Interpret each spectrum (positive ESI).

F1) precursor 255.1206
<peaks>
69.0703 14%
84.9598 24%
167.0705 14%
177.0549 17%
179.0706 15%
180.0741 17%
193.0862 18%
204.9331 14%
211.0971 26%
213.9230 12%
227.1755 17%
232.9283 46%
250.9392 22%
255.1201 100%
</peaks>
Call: Small ions: 69.0703 C5H9+. Elutes at 2.2 min.

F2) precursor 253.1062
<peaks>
55.0184 10% C3H3O+
57.0340 25% C3H5O+
75.0443 16% C3H7O2+
96.0444 18%
119.0490 11% C8H7O+
147.0441 43% C9H7O2+
161.0599 39% C10H9O2+
164.0469 13% C9H8O3+•
179.0703 100% C10H11O3+
180.0738 13%
213.0436 17%
231.0539 39%
249.0646 9%
253.1054 16% precursor
</peaks>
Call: Ion C13H17O5+, likely [M+H]+ of C13H16O5; structure open. (p = 0.87). Elutes at 2.2 min.

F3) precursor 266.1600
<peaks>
83.0858 33% C6H11+
111.0805 26% C7H11O+
121.1013 50% C9H13+
149.0965 33% C10H13O+
167.1070 72% C10H15O2+
175.0968 37% C8H15O4+
185.1175 76% C10H17O3+
191.0703 24%
195.1020 24% C11H15O3+
207.0994 23%
213.1122 86% C11H17O4+
231.1224 100% C11H19O5+
235.0940 25%
249.1110 24%
</peaks>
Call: Tentatively 2,3-dihydroxyundecanedioic acid, O=C(O)CCCCCCCC(O)C(O)C(=O)O or a related isomer (C11H20O6, [M+NH4]+). (p = 0.51). Elutes at 2.2 min.

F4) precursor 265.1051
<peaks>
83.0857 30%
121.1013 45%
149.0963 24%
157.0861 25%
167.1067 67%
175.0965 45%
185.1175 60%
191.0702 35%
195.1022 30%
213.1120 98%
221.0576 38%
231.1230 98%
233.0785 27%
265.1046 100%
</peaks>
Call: Losses from the precursor: CH4O to 233.0785. Small ions: 121.1013 C9H13+, 83.0857 C6H11+. Elutes at 2.2 min.

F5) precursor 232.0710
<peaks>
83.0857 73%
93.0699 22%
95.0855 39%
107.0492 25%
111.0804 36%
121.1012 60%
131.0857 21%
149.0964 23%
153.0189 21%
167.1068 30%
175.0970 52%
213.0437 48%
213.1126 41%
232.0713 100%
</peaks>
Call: Small ions: 93.0699 C7H9+. Elutes at 2.2 min.

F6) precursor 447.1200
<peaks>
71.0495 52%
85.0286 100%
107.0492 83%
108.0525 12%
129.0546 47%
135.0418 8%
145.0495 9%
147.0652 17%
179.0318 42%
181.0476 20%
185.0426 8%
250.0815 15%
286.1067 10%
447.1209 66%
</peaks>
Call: Small ions: 85.0286 C4H5O2+. Elutes at 2.3 min.

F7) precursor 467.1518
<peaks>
83.0105 2% C2H4NaO2+
85.0285 6% C4H5O2+
95.0104 3% C3H4NaO2+
107.0493 2% C7H7O+
113.0212 11% C3H6NaO3+
181.0480 2% C7H10NaO4+
185.0420 14% C6H10NaO5+
201.0376 7% C6H10NaO6+
230.0554 4% C11H11NaO4+•
259.0797 3%
289.0699 8% C13H14NaO6+
327.8495 2%
345.2517 2%
467.1532 100% precursor
</peaks>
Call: Ion C20H28NaO11+, likely [M+Na]+ of C20H28O11; structure open. (p = 0.84). Elutes at 2.3 min.

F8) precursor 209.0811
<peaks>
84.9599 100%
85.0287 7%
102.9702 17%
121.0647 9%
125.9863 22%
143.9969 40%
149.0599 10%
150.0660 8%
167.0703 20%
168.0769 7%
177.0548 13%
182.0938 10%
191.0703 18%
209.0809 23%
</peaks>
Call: The ion is C11H13O4+. This scan alone may not settle the call. Much of the strong signal is not assigned to this ion. Elutes at 2.3 min.

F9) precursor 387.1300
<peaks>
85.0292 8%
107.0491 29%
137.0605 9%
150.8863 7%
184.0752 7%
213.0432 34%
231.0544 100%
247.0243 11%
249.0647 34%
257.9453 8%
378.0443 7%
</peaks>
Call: Small ions: 85.0292 C4H5O2+. Ranked ion formulas (unconfirmed): C18H19N4O6+ (score 0.37, explains 83%). Elutes at 2.3 min.

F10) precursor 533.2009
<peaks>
90.0895 4%
107.0491 50% C7H7O+
137.0598 41% C8H9O2+
147.0421 4%
161.0597 5% C10H9O2+
167.0710 5% C9H11O3+
173.1147 4%
204.0760 19%
240.9996 6% C9H5O8+
271.0959 9% C16H15O4+
315.1225 7% C18H19O5+
365.0501 6% C16H13O10+
401.1577 57% C22H25O7+
533.2009 100% precursor
</peaks>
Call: Tentative composition C27H33O11+. Another ion of the same compound would help confirm this. (p = 0.67). Elutes at 2.3 min.

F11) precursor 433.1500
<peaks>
57.0704 5% C4H9+
71.0859 13% C5H11+
85.0286 12% C4H5O2+
85.1014 6% C6H13+
107.0491 25% C7H7O+
167.0702 30% C9H11O3+
181.0497 100% C9H9O4+
182.0531 10%
193.0863 19% C11H13O3+
208.9972 9%
221.0807 59% C12H13O4+
249.0753 21% C13H13O5+
403.1389 57% C21H23O8+
404.1426 12%
</peaks>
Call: Ion C22H25O9+, likely [M+H]+ of C22H24O9; structure open. (p = 0.85). Elutes at 2.3 min.
Ranked candidates for C22H24O9 [M+H]+: C=C(C(=O)c1cc(OC)c(O)c(OC)c1)C(CO)C(=O)c1cc(OC)c(O)c(OC)c1, p=0.18; COc1cc(C2OC(=O)C3C(c4cc(OC)c(O)c(OC)c4)OCC23)cc(OC)c1O (in silico), p=0.09; something else, p=0.73

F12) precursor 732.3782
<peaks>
85.0286 100% C4H5O2+
107.0492 13% C7H7O+
111.0439 16% C6H7O2+
127.0389 40% C6H7O3+
129.0547 34% C6H9O3+
171.0657 53% C8H11O4+
189.0751 53% C8H13O5+
270.9021 8%
424.2706 45% C23H38NO6+
425.2751 9%
449.1431 13%
</peaks>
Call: Tentative composition C35H58NO15+. (p = 0.76). Elutes at 2.3 min.

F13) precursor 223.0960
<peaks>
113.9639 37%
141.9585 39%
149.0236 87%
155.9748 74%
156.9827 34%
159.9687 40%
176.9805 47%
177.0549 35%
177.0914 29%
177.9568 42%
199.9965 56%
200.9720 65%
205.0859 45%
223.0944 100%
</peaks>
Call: Losses from the precursor: H2O to 205.0859, CH2O2 to 177.0914, C2H6O to 177.0549. Elutes at 2.3 min.

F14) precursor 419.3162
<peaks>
57.0704 46% C4H9+
71.0859 100% C5H11+
85.1014 55% C6H13+
107.0493 29% C7H7O+
145.0654 5% C10H9O+
149.0234 90% C8H5O3+
161.0594 16% C10H9O2+
167.0704 17% C9H11O3+
173.0598 7% C11H9O2+
205.0861 5% C12H13O3+
209.1151 17%
330.1099 8%
346.3003 4%
</peaks>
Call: Ion C26H43O4+, likely [M+H]+ of C26H42O4; structure open. Class: Benzene and substituted derivatives. (p = 0.94). Elutes at 2.3 min.
Ranked candidates for C26H42O4 [M+H]+: Diisononyl phthalate, CC(C)CCCCCCOC(=O)c1ccccc1C(=O)OCCCCCCC(C)C, p=0.30; Bis(3,5,5-trimethylhexyl) phthalate, CC(CCOC(=O)c1ccccc1C(=O)OCCC(C)CC(C)(C)C)CC(C)(C)C, p=0.05; bis(2,4-dimethylheptyl) benzene-1,2-dicarboxylate, CCCC(C)CC(C)COC(=O)c1ccccc1C(=O)OCC(C)CC(C)CCC, p=0.03; something else, p=0.62

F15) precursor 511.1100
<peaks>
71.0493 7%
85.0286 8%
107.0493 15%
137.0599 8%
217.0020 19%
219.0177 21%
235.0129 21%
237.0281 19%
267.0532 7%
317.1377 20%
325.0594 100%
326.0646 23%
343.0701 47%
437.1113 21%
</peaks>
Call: Losses from the precursor: C2H2O3 to 437.1113. Small ions: 85.0286 C4H5O2+. Elutes at 2.3 min.

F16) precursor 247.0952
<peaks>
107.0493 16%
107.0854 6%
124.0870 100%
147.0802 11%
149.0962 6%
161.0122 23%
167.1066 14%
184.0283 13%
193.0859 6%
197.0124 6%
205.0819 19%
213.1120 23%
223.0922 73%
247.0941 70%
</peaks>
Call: Small ions: 107.0854 C8H11+. Elutes at 2.3 min.

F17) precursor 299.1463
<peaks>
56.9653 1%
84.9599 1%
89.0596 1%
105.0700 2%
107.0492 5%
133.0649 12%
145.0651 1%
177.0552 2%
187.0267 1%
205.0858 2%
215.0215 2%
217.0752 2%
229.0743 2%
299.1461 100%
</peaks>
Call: Small ions: 105.0700 C8H9+, 89.0596 C4H9O2+. Elutes at 2.3 min.

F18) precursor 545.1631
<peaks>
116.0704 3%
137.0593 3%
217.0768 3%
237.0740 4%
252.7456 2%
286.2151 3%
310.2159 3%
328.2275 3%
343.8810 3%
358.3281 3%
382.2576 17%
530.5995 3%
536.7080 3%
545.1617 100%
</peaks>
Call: Small ions: 116.0704 C5H10NO2+. Elutes at 2.3 min.

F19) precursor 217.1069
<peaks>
55.0548 9% C4H7+
83.0493 17% C5H7O+
89.0597 15% C4H9O2+
101.0598 17% C5H9O2+
111.0441 70% C6H7O2+
129.0547 18% C6H9O3+
155.0703 100% C8H11O3+
156.0738 11%
173.0809 95% C8H13O4+
174.0840 10%
187.0755 8%
194.9435 7%
199.0961 12% C10H15O4+
217.1067 90% precursor
</peaks>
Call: Tentatively Lactone G (AA-DEG), O=C1CCCCC(=O)OCCOCCO1 or a related isomer (C10H16O5, [M+H]+). (p = 0.61). Elutes at 2.3 min.
Ranked candidates for C10H16O5 [M+H]+: Lactone G (AA-DEG), O=C1CCCCC(=O)OCCOCCO1, p=0.49; something else, p=0.51

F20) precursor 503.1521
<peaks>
50.9718 6%
87.0444 6% C4H7O2+
89.0599 63% C4H9O2+
103.0389 14% C4H7O3+
107.0492 68% C7H7O+
133.0860 37% C6H13O3+
175.0365 11% C8H8NaO3+
205.0478 12% C9H10NaO4+
307.1943 6%
447.3690 6%
503.1487 100% precursor
</peaks>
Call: Tentative composition C23H28NaO11+. (p = 0.65). Elutes at 2.3 min.

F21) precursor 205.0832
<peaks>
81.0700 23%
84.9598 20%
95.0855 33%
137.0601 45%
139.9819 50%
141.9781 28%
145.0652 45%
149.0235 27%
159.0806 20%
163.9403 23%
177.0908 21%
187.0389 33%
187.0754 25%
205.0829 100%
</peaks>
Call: Ion C10H14NaO3+, likely [M+Na]+ of C10H14O3; structure open. Elutes at 2.3 min.

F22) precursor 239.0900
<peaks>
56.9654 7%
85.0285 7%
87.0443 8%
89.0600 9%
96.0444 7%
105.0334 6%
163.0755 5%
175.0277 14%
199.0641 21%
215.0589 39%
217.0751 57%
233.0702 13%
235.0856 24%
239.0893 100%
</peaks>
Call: Tentative composition C10H16NaO5+. This scan alone may not settle the call. Much of the strong signal is not assigned to this ion. Elutes at 2.3 min.

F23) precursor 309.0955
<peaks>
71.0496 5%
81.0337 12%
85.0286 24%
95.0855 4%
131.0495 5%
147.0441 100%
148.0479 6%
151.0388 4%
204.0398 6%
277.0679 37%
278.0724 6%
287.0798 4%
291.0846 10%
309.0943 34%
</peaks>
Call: Losses from the precursor: H2O to 291.0846, C6H10O5 to 147.0441. Small ions: 85.0286 C4H5O2+. Ranked ion formulas (unconfirmed): C9H18N4O6P+ (score 0.30, explains 92%); C13H18NaO7+ (score 0.23, explains 85%). Elutes at 2.3 min.

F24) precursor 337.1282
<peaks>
232.0707 100% C11H13NaO4+•
233.0740 12%
305.0980 23% C14H18NaO6+
337.1292 42% precursor
</peaks>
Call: Ion C15H22NaO7+, likely [M+Na]+ of C15H22O7; structure open. (p = 0.85). Elutes at 2.3 min.
Ranked candidates for C15H22O7 [M+Na]+: COc1cc(C=CCO)cc(OC)c1OC(CO)C(O)CO (in silico), p=0.18; something else, p=0.82

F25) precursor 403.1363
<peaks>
121.0283 5% C7H5O2+
206.0551 57% C9H11NaO4+•
207.0597 8%
403.1362 100% precursor
</peaks>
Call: [M+Na]+ of C19H24O8; best candidate, uncertain: COc1cc(C(O)C(CO)Oc2c(OC)cc(CO)cc2OC)ccc1O. Class: Dibenzylbutane lignans. (p = 0.56). Elutes at 2.4 min.
Ranked candidates for C19H24O8 [M+Na]+: COc1cc(C(O)C(CO)Oc2c(OC)cc(CO)cc2OC)ccc1O, p=0.56; something else, p=0.44

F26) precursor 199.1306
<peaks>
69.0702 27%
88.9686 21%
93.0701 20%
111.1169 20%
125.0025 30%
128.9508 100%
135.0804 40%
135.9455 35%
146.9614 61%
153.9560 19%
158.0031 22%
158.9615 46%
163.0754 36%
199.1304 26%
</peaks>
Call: No annotation. Elutes at 2.4 min.

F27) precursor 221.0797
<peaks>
56.9654 14%
59.0496 41% C3H7O+
81.0699 13% C6H9+
85.0650 14% C5H9O+
87.0441 43% C4H7O2+
90.9767 53%
109.1011 14% C8H13+
147.0804 13% C10H11O+
175.0754 19%
177.0554 22%
178.1220 15%
197.0124 12%
203.0712 22%
221.0784 100% precursor
</peaks>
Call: Tentative composition C10H14NaO4+. Another ion of the same compound would help confirm this. (p = 0.72). Elutes at 2.4 min.

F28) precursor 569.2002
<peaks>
71.0495 25% C4H7O+
85.0285 49% C4H5O2+
107.0492 15% C7H7O+
111.0441 15% C6H7O2+
129.0547 24% C6H9O3+
137.0959 18% C9H13O+
161.0963 38% C11H13O+
165.0909 47% C10H13O2+
177.0549 33% C10H9O3+
205.0467 27% C9H10NaO4+
207.1017 54% C12H15O3+
219.0630 100% C10H12NaO4+
225.1124 21% C12H17O4+
569.2018 39% precursor
</peaks>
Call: Tentative composition C28H34NaO11+. This scan alone may not settle the call. (p = 0.78). Elutes at 2.4 min.

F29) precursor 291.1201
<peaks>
81.0699 2% C6H9+
84.9596 2%
93.0698 2% C7H9+
95.0853 2% C7H11+
107.0491 2% C7H7O+
107.0854 2% C8H11+
109.0649 2% C7H9O+
125.0958 7% C8H13O+
127.0390 2% C6H7O3+
136.0615 8%
137.0594 2% C8H9O2+
151.0391 3% C8H7O3+
209.1178 3% C12H17O3+
291.1196 100% precursor
</peaks>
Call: Tentative composition C14H20NaO5+. (p = 0.69). Elutes at 2.4 min.

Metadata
MS platform: Q Exactive
Run type: medium control
Material: bedding
Project: ONR RatStudy
